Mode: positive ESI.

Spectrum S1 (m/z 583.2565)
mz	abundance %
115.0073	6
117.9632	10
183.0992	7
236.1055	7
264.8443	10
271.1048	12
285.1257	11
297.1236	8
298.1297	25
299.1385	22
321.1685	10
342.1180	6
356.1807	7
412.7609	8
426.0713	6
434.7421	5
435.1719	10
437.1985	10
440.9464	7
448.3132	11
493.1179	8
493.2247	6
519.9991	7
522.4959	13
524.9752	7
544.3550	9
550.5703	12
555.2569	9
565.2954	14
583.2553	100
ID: Best ion formula, uncertain: C33H35N4O6+. Confidence 0.78. Elutes at 3.6 min.
Peak formulas, by exact mass: 583.2553 = C33H35N4O6+ (precursor); 555.2569 = C32H35N4O5+ (CO lost); 493.2247 = C30H29N4O3+ (C3H6O3 lost); 437.1985 = C27H25N4O2+; 435.1719 = C28H23N2O3+; 426.0713 = C23H12N3O6+; 356.1807 = C16H26N3O6+; 298.1297 = C14H20NO6+; 297.1236 = C17H17N2O3+; 183.0992 = C5H15N2O5+
Candidates for C33H34N4O6 [M+H]+, with the chance of each: COc1cc(-c2ccc(N3CCCN(c4ccc(-c5cc(OC)c6c(c5)OCCO6)cn4)CC3)nc2)cc2c1OCCO2 0.14; C=CC1=C(C)C(=Cc2[nH]c(C=C3NC(=O)C(CCC(=O)O)=C3C)c(C)c2C=C)N=C1C=C1NC(=O)C(CCC(=O)O)=C1C 0.03; not listed 0.83

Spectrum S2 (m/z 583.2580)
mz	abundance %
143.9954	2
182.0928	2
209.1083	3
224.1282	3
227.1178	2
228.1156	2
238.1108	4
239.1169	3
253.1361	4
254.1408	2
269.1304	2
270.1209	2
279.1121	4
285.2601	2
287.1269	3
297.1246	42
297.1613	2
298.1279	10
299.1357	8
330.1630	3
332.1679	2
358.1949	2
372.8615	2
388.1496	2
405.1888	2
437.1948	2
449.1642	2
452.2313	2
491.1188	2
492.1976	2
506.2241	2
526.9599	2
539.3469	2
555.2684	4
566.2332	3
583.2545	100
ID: Best ion formula, uncertain: C33H35N4O6+. Confidence 0.66. Elutes at 3.7 min.
Peak formulas, by exact mass: 583.2545 = C33H35N4O6+ (precursor); 566.2332 = C33H32N3O6+ (NH3 lost); 506.2241 = C28H32N3O6+ (C5H3N lost); 492.1976 = C30H26N3O4+ (C3H9NO2 lost); 253.1361 = C16H17N2O+; 239.1169 = C15H15N2O+; 228.1156 = C13H14N3O+; 224.1282 = C12H18NO3+; 209.1083 = C14H13N2+

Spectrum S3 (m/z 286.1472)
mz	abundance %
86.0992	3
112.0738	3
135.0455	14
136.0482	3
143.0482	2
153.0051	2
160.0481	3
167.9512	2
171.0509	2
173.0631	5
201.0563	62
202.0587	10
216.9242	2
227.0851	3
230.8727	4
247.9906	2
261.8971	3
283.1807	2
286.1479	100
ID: Candidate ion formulas, none certain: C14H24NO3S+ (score 0.21, explains 40%). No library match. Elutes at 3.9 min.

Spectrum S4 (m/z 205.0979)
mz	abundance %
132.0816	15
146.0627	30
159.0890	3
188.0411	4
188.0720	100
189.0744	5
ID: [M+H]+ of C11H12N2O2, probably Tryptophan, NC(Cc1c[nH]c2ccccc12)C(=O)O. Likely class: Indoles and derivatives. Confidence 0.82. Elutes at 1.3 min.
Peak formulas, by exact mass: 188.0720 = C11H10NO2+ (NH3 lost); 132.0816 = C9H10N+ (C2H3NO2 lost)
Candidates for C11H12N2O2 [M+H]+, with the chance of each: Tryptophan, NC(Cc1c[nH]c2ccccc12)C(=O)O 0.82; not listed 0.18

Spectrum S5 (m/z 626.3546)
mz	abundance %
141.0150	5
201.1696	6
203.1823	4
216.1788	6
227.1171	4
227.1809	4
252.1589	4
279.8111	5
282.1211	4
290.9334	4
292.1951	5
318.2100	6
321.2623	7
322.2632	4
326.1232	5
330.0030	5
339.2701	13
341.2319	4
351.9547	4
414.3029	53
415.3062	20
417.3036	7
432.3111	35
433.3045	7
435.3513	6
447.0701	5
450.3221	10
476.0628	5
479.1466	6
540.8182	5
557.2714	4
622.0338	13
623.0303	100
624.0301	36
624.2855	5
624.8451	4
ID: Best ion formula, uncertain: C32H52NO11+. Much of the strong signal is not assigned to this ion. Elutes at 3.4 min.

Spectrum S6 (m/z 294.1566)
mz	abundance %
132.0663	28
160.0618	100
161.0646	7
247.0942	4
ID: Ion C12H24NO7+, likely [M+H]+ of C12H23NO7; structure open. Likely class: Carboxylic acids and derivatives. Confidence 0.77. Elutes at 0.4 min.
Peak formulas, by exact mass: 160.0618 = C6H10NO4+; 132.0663 = C5H10NO3+

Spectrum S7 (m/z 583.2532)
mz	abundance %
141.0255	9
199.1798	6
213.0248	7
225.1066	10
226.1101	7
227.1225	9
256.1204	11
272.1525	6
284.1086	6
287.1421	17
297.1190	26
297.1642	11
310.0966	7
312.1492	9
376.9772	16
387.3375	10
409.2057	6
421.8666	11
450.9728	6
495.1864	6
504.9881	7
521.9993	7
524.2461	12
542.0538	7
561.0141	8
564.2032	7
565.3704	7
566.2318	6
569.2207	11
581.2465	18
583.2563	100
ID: Best ion formula, uncertain: C33H35N4O6+. This scan alone may not settle the call. Confidence 0.76. Elutes at 3.6 min.
Peak formulas, by exact mass: 583.2563 = C33H35N4O6+ (precursor); 566.2318 = C33H32N3O6+ (NH3 lost); 312.1492 = C21H18N3+; 310.0966 = C20H12N3O+; 297.1642 = C23H21+; 297.1190 = C12H17N4O5+; 284.1086 = C20H14NO+; 227.1225 = C7H19N2O6+; 225.1066 = C7H17N2O6+; 213.0248 = C6H5N4O5+; 199.1798 = C11H23N2O+
Candidates for C33H34N4O6 [M+H]+, with the chance of each: COc1cc(-c2ccc(N3CCCN(c4ccc(-c5cc(OC)c6c(c5)OCCO6)cn4)CC3)nc2)cc2c1OCCO2 0.10; not listed 0.90

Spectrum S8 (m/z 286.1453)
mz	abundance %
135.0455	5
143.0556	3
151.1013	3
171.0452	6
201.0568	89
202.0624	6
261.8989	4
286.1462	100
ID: The ion is C17H20NO3+. Elutes at 3.9 min.

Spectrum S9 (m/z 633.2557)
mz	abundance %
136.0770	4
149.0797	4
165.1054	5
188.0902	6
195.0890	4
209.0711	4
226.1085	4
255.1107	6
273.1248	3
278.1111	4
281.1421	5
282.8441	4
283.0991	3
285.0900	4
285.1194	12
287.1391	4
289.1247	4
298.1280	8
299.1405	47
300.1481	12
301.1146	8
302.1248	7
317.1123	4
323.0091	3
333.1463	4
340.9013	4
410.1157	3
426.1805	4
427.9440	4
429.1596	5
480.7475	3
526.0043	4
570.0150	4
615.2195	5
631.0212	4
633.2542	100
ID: Best ion formula, uncertain: C33H37N4O9+. This spectrum alone may not be enough to confirm it. Confidence 0.57. Elutes at 3.7 min.
Peak formulas, by exact mass: 633.2542 = C33H37N4O9+ (precursor); 302.1248 = C13H20NO7+; 301.1146 = C11H17N4O6+; 300.1481 = C20H18N3+; 287.1391 = C16H19N2O3+; 281.1421 = C16H17N4O+; 226.1085 = C11H16NO4+; 209.0711 = C13H9N2O+; 149.0797 = C6H13O4+; 136.0770 = C8H10NO+

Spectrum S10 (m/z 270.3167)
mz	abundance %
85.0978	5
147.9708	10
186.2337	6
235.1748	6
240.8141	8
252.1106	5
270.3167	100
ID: The ion is C18H40N+. This scan alone may not settle the call. Elutes at 4.1 min.

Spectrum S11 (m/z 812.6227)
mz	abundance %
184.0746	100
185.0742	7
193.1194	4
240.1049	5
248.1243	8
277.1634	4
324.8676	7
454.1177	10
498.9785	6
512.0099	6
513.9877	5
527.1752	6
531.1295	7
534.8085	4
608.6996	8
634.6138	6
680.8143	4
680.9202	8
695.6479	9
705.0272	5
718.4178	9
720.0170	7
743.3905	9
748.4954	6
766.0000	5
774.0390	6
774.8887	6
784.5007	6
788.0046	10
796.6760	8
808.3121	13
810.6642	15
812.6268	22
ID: Tentatively the lipid PC 38:3 (C46H86NO8P, [M+H]+). This scan alone may not settle the call. Confidence 0.69. Elutes at 4.3 min.
Peak formulas, by exact mass: 695.6479 = C44H87O5+; 634.6138 = C41H80NO3+

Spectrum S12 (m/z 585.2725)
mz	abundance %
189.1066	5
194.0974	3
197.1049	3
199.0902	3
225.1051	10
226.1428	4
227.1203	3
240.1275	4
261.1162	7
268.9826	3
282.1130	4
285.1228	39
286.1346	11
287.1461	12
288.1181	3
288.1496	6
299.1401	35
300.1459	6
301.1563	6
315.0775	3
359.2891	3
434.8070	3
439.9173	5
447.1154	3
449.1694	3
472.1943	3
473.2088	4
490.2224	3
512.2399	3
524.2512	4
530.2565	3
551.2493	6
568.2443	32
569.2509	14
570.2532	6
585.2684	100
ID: Best ion formula, uncertain: C33H37N4O6+. Likely class: Tetrapyrroles and derivatives. Confidence 0.77. Elutes at 3.4 min.
Peak formulas, by exact mass: 585.2684 = C33H37N4O6+ (precursor); 568.2443 = C33H34N3O6+ (NH3 lost); 530.2565 = C32H36NO6+ (CHN3 lost); 524.2512 = C32H34N3O4+ (CH3NO2 lost); 512.2399 = C32H34NO5+ (CH3N3O lost); 490.2224 = C29H32NO6+ (C4H5N3 lost); 473.2088 = C28H29N2O5+; 472.1943 = C32H26NO3+; 288.1181 = C11H18N3O6+; 286.1346 = C19H16N3+; 285.1228 = C16H17N2O3+; 282.1130 = C17H16NO3+; 261.1162 = C16H13N4+; 227.1203 = C14H15N2O+; 226.1428 = C12H20NO3+; 199.0902 = C5H15N2O6+; 194.0974 = C14H12N+
Candidates for C33H36N4O6 [M+H]+, with the chance of each: C=CC1=C(C)C(=O)NC1=Cc1[nH]c(Cc2[nH]c(C=C3NC(=O)C(C)=C3C=C)c(C)c2CCC(=O)O)c(CCC(=O)O)c1C 0.10; C=Cc1c(O)[nH]c(=Cc2[nH]c(Cc3[nH]c(C=c4[nH]c(O)c(C=C)c4=C)c(C)c3CCC(=O)O)c(CCC(=O)O)c2C)c1=C 0.05; C=C=c1c(C)c(O)[nH]c1=Cc1[nH]c(Cc2[nH]c(C=c3[nH]c(O)c(C)c3=C=C)c(C)c2CCC(=O)O)c(CCC(=O)O)c1C 0.05; not listed 0.80

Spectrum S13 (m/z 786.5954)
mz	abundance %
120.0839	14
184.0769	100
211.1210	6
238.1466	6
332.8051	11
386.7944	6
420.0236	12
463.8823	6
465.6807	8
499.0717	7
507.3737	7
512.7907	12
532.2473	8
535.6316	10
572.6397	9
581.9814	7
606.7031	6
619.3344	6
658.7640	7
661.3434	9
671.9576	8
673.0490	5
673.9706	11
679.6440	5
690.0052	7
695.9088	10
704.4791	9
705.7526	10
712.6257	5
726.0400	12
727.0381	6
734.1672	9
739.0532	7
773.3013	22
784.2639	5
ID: Best ion formula, uncertain: C44H85NO8P+. Elutes at 4.3 min.

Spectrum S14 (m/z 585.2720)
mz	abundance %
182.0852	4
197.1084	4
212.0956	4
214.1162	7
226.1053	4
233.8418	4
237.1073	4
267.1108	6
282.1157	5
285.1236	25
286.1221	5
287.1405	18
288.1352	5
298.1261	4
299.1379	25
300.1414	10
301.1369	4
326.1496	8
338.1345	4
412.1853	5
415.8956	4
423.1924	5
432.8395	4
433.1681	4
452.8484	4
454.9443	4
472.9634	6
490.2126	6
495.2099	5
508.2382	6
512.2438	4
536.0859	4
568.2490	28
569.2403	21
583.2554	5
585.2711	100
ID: Best ion formula, uncertain: C33H37N4O6+. Likely class: Tetrapyrroles and derivatives. Confidence 0.66. Elutes at 2.9 min.
Peak formulas, by exact mass: 585.2711 = C33H37N4O6+ (precursor); 569.2403 = C32H33N4O6+ (CH4 lost); 568.2490 = C33H34N3O6+ (NH3 lost); 512.2438 = C32H34NO5+ (CH3N3O lost); 490.2126 = C31H28N3O3+ (C2H9NO3 lost); 412.1853 = C22H26N3O5+; 338.1345 = C15H20N3O6+; 326.1496 = C18H20N3O3+; 286.1221 = C20H16NO+; 285.1236 = C16H17N2O3+; 237.1073 = C8H17N2O6+; 214.1162 = C9H16N3O3+; 197.1084 = C13H13N2+
Candidates for C33H36N4O6 [M+H]+, with the chance of each: C=Cc1c(O)[nH]c(=Cc2[nH]c(Cc3[nH]c(C=c4[nH]c(O)c(C=C)c4=C)c(C)c3CCC(=O)O)c(CCC(=O)O)c2C)c1=C 0.04; C=CC1=C(C)C(=O)NC1=Cc1[nH]c(Cc2[nH]c(C=C3NC(=O)C(C)=C3C=C)c(C)c2CCC(=O)O)c(CCC(=O)O)c1C 0.04; C=Cc1c(Cc2[nH]c(C=c3[nH]c(O)c(CCC(=O)O)c3=C)c(C)c2C=C)[nH]c(C=c2[nH]c(O)c(CCC(=O)O)c2=C)c1C 0.03; not listed 0.89

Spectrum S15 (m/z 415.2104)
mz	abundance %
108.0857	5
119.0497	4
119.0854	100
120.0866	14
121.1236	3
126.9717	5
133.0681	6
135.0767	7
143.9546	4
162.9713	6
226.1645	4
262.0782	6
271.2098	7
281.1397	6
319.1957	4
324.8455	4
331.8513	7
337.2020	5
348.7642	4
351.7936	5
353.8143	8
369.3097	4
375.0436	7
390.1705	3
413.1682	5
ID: Best ion formula, uncertain: C24H31O6+. Confidence 0.55. Elutes at 4.0 min.
Peak formulas, by exact mass: 281.1397 = C15H21O5+; 119.0854 = C9H11+; 119.0497 = C8H7O+

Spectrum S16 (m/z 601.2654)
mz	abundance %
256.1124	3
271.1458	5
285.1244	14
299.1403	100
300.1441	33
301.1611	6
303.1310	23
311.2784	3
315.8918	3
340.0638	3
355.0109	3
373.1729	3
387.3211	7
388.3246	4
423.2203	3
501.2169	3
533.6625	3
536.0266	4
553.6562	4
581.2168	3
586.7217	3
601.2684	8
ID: Ion C33H37N4O7+, likely [M+H]+ of C33H36N4O7; structure open. Likely class: Tetrapyrroles and derivatives. Confidence 0.87. Elutes at 3.6 min.

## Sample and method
Sample origin: Homo sapiens
Mass spectrometer: maXis
Preparation in this study: Blood plasma untargeted LC-MS/MS on a maXis qTOF, positive mode.
Material: blood plasma
Method: LC-MS/MS positive mode maXis
Clinical group: before antibiotics
Treatment: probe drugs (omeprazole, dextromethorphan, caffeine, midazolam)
Time: 000 min after dosing
Project: INN - Drug Metabolism Blood
Keywords: blood, human, mass spectrometry, metabolomics, untargeted, drug metabolism
MassIVE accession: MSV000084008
